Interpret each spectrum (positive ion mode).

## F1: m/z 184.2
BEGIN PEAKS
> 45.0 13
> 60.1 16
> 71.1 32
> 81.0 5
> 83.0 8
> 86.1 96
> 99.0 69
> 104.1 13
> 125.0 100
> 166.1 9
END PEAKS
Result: Best ion formula, uncertain: C10H22N3+. A better scan would help confirm this. tR 6.4 min.

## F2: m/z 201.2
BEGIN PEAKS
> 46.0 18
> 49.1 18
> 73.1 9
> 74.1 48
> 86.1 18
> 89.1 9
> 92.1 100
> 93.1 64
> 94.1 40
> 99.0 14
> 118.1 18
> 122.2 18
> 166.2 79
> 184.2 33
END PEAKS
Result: Best ion formula, uncertain: C10H25N4+. Another ion of the same compound would help confirm this. tR 6.4 min.

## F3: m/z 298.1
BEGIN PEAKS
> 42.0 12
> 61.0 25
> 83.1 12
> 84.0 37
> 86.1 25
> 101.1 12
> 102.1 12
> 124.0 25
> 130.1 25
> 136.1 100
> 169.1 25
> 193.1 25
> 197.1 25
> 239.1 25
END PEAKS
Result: Best ion formula, uncertain: C11H16N5O5+. The call may need more than this one scan. tR 6.6 min.

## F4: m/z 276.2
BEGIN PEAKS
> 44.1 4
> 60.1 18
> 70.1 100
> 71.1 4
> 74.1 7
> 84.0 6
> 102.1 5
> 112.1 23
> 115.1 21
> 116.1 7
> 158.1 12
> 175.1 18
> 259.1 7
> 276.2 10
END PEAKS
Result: Best ion formula, uncertain: C13H26NO5+. The call may need more than this one scan. tR 6.6 min.

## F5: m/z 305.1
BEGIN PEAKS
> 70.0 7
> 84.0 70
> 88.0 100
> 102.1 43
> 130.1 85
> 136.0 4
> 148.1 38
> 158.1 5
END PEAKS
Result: C10H17N4O7+; most likely C10H16N4O7 as [M+H]+. No structure assigned. tR 7.0 min.

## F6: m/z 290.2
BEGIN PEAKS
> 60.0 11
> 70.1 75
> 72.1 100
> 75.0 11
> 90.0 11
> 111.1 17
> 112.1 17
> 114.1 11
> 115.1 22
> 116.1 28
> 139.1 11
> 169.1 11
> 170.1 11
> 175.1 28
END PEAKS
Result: Best ion formula, uncertain: C13H24NO6+. The call may need more than this one scan. tR 7.2 min.

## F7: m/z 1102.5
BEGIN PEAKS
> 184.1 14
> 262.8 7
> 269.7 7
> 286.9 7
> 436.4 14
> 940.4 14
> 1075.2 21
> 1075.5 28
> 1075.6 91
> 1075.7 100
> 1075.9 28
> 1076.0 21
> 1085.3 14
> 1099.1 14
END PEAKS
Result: Best ion formula, uncertain: C52H80NO24+. tR 7.9 min.

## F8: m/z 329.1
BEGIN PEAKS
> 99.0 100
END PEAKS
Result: Reads as inorganic or metal-containing ion. tR 9.6 min.

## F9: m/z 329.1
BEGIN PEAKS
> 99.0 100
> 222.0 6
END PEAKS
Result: Reads as inorganic or metal-containing ion. A better scan would help confirm this. tR 9.7 min.

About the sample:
Source: Homo sapiens
MS platform: ABI Sciex 6600 TripleTOF
Study design: Untargeted metabolomics of MCF-7 breast cancer cells comparing control cells with YEATS4 knockdown cells. The study tests how this histone crotonylation reader affects fatty acid metabolism. Pooled QC samples were also run.
This injection: strain: MCF-7; genotype: YEATS9 knockdown; material: breast cancer cells; chromatography: Reversed phase; ACQUITY UPLC BEH Amide (100 x 2.1mm,1.7um); sample source: MCF-7 cell
Dataset: Untargeted metabolomic profile in control and YEATS4 knockdown MCF-7 cells
Repository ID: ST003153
